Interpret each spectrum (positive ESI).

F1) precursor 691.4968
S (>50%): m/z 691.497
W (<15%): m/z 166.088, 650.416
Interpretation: Tentative composition C35H72NaO11+. A better scan would help confirm this. It comes off at 598 s.

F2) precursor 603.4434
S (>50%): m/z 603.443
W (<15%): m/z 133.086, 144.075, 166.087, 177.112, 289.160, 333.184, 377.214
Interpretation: Likely formula C31H64O9 ([M+Na]+, ion C31H64NaO9+). It comes off at 603 s.
Candidates for C31H64O9 [M+Na]+, with the chance of each: CCCCCCCCCCCCCCCOCCOCCOCCOCCOCCOCCOCCOCCO: 28%; CCCCCCCCCCCCCOCCOCCOCCOCCOCCOCCOCCOCCOCC: 16%; CCCCCCCCCCCCOCC(C)OCC(C)OCC(C)OCCOCCOCCOCCOCCO: 4%; not listed: 52%
Peak assignments: m/z 603.443 C31H64NaO9+ (precursor); m/z 377.214 C16H34NaO8+; m/z 333.184 C14H30NaO7+

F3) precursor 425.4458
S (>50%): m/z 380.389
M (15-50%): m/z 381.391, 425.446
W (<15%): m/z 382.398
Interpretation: [M+H]+ of C27H56N2O; a weak lead is N-[3-(dimethylamino)propyl]docosanamide, CCCCCCCCCCCCCCCCCCCCCC(=O)NCCCN(C)C or something close to it. Class: Fatty Acyls. It comes off at 626 s.
Candidates for C27H56N2O [M+H]+, with the chance of each: N-[3-(dimethylamino)propyl]docosanamide, CCCCCCCCCCCCCCCCCCCCCC(=O)NCCCN(C)C: 62%; not listed: 38%
Peak assignments: m/z 425.446 C27H57N2O+ (precursor); m/z 380.389 C25H50NO+

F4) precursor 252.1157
S (>50%): m/z 176.143, 252.115
M (15-50%): m/z 134.096, 146.095
W (<15%): m/z 91.052, 115.054, 118.067, 130.066, 132.080, 133.087, 135.099, 143.072, 144.078, 145.088, 147.100, 158.096, 159.103, 160.112, 174.130, 177.146, 184.051, 212.084
Interpretation: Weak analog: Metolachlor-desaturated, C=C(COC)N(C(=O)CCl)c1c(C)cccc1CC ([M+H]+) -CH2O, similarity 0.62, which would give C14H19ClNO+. Formula candidates: C12H18N3OS+ 0.32. It comes off at 853 s.

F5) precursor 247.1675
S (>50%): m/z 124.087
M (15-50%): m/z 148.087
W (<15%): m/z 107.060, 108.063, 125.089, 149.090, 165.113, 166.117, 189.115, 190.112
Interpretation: Tentative composition C12H19N6+. It comes off at 856 s.
Peak assignments: m/z 189.115 C10H13N4+; m/z 165.113 C8H13N4+; m/z 148.087 C8H10N3+; m/z 124.087 C6H10N3+; m/z 107.060 C6H7N2+

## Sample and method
Study organism: Homo sapiens
Acquired on: maXis
Run details: health: no asthma; material: child mattress dust
Project: Mattress Dust
Accession: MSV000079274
